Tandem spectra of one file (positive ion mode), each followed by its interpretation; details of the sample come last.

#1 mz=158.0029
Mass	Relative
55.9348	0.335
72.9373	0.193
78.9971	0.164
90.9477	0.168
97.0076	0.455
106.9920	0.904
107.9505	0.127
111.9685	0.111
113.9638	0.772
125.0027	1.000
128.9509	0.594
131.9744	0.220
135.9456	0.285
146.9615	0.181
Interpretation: Reads as iron adduct ion (FeC5H10O2+). Elutes at 0.5 min.

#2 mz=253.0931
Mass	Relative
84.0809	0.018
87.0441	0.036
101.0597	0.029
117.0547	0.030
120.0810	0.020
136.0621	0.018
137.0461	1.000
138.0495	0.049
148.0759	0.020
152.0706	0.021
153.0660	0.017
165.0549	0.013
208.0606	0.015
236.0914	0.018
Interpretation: [M+H]+ of C10H12N4O4; a weak lead is Deoxyinosine, O=c1[nH]cnc2c1ncn2C1CC(O)C(CO)O1 or something close to it. Elutes at 0.4 min.
Structure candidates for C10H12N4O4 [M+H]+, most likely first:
Deoxyinosine, O=c1[nH]cnc2c1ncn2C1CC(O)C(CO)O1, p=0.17
O=c1[nH]cnc2c1ncn2C1COC(CO)C1O, p=0.03
not listed, p=0.80
Fragment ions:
137.0461 C5H5N4O+ (loss of C5H8O3)

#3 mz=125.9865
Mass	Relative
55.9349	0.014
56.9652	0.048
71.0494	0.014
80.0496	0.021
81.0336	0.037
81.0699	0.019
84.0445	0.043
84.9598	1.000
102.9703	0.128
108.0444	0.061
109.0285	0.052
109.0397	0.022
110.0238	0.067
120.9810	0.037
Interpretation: Reads as calcium adduct ion (CaC3H4NO2+). Elutes at 0.4 min.

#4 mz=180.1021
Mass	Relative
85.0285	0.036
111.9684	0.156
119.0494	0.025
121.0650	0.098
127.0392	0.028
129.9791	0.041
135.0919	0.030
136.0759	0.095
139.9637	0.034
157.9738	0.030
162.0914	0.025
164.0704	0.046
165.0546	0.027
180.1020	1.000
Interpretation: Composition C10H14NO2+; not identified further. Elutes at 0.4 min.
Fragment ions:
85.0285 C4H5O2+ (loss of C6H9N)
119.0494 C8H7O+ (loss of C2H7NO)
121.0650 C8H9O+ (loss of C2H5NO)
136.0759 C8H10NO+ (loss of C2H4O)
162.0914 C10H12NO+ (loss of H2O)
164.0704 C9H10NO2+ (loss of CH4)
180.1020 precursor

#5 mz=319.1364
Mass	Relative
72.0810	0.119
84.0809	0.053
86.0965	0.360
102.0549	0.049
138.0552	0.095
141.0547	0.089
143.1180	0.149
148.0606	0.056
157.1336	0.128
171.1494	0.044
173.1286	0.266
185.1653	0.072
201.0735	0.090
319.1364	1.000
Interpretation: Fragments with one fitting formula: 173.1286 C8H17N2O2+, 171.1494 C9H19N2O+, 157.1336 C8H17N2O+, 148.0606 C5H10NO4+, 143.1180 C7H15N2O+, 141.0547 C7H9O3+, 138.0552 C7H8NO2+, 102.0549 C4H8NO2+, 86.0965 C5H12N+, 84.0809 C5H10N+, 72.0810 C4H10N+. Ranked ion formulas (unconfirmed): C10H19N6O6+ (92% of fragment height). Elutes at 0.5 min.

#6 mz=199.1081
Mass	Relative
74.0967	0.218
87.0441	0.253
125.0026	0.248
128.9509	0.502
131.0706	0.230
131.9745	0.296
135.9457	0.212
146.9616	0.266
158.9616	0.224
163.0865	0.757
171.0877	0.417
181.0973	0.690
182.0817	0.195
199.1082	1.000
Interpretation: Likely formula C9H14N2O3 ([M+H]+, ion C9H15N2O3+). A better scan would help confirm this. Elutes at 0.5 min.
Fragment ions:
74.0967 C4H12N+ (loss of C5H3NO3)
87.0441 C4H7O2+ (loss of C5H8N2O)
131.0706 C6H11O3+ (loss of C3H4N2)
163.0865 C9H11N2O+ (loss of 2 H2O)
181.0973 C9H13N2O2+ (loss of H2O)
182.0817 C9H12NO3+ (loss of NH3)
199.1082 precursor

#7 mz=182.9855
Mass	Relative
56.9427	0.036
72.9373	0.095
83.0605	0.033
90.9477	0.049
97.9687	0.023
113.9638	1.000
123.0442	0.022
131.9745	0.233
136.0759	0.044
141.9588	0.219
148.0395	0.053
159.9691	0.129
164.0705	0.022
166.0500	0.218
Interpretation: Reads as inorganic or metal-containing ion. Elutes at 0.4 min.

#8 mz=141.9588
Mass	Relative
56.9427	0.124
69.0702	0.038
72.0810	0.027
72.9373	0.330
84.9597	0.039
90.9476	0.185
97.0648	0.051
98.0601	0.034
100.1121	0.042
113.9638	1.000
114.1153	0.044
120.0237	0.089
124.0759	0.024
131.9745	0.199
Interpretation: Reads as inorganic or metal-containing ion. Elutes at 0.4 min.

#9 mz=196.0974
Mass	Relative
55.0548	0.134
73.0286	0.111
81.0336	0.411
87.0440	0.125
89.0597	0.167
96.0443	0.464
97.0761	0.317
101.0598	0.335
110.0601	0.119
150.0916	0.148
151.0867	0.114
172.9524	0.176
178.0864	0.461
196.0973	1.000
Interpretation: Likely formula C10H13NO3 ([M+H]+, ion C10H14NO3+). Elutes at 0.5 min.
Fragment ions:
55.0548 C4H7+ (loss of C6H7NO3)
73.0286 C3H5O2+ (loss of C7H9NO)
81.0336 C5H5O+ (loss of C5H9NO2)
87.0440 C4H7O2+ (loss of C6H7NO)
89.0597 C4H9O2+ (loss of C6H5NO)
96.0443 C5H6NO+ (loss of C5H8O2)
101.0598 C5H9O2+ (loss of C5H5NO)
110.0601 C6H8NO+ (loss of C4H6O2)
150.0916 C9H12NO+ (loss of CH2O2)
178.0864 C10H12NO2+ (loss of H2O)
196.0973 precursor

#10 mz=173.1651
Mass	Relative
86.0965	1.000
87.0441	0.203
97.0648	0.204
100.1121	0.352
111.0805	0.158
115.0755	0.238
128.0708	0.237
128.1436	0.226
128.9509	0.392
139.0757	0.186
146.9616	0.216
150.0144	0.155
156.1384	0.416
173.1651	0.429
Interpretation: Composition C9H21N2O+; not identified further. A better scan would help confirm this. Elutes at 0.5 min.

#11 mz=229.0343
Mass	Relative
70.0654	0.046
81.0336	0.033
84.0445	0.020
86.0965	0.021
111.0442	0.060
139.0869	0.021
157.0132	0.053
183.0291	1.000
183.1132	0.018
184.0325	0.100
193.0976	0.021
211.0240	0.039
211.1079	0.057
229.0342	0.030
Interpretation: Likely formula C9H8O7 ([M+H]+, ion C9H9O7+). Elutes at 0.4 min.
Fragment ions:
111.0442 C6H7O2+ (loss of C3H2O5)
157.0132 C6H5O5+ (loss of C3H4O2)
183.0291 C8H7O5+ (loss of CH2O2)
229.0342 precursor

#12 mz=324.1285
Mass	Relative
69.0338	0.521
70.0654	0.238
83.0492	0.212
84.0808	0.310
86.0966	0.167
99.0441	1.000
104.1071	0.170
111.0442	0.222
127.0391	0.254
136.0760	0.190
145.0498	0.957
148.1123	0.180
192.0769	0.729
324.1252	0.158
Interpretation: Best ion formula, uncertain: C12H22NO9+. Elutes at 0.5 min.
Fragment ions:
69.0338 C4H5O+
83.0492 C5H7O+
99.0441 C5H7O2+
111.0442 C6H7O2+
127.0391 C6H7O3+ (loss of C6H15NO6)
145.0498 C6H9O4+ (loss of C6H13NO5)

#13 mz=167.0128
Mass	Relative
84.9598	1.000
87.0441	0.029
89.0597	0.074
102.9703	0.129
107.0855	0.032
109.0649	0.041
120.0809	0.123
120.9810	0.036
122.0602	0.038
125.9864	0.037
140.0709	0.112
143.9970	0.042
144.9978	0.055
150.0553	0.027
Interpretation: Reads as calcium adduct ion (CaC5H7N2O2+). Elutes at 0.5 min.

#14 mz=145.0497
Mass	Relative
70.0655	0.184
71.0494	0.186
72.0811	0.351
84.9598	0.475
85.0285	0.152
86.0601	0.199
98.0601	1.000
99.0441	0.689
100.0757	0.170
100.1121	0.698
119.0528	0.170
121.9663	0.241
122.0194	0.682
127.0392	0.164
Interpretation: Mass differences fit H2O to 127.0392, CH2O2 to 99.0441, C2H4O2 to 85.0285, C2H2O3 to 71.0494. Fragments with one fitting formula: 127.0392 C6H7O3+, 99.0441 C5H7O2+, 85.0285 C4H5O2+, 71.0494 C4H7O+. Elutes at 0.5 min.

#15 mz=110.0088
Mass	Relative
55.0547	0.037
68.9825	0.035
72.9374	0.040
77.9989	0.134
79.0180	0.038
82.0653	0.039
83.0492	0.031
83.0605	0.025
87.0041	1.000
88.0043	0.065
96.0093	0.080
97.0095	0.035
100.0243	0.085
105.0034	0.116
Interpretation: Reads as magnesium adduct ion (MgC3H4NO2+). Elutes at 0.5 min.
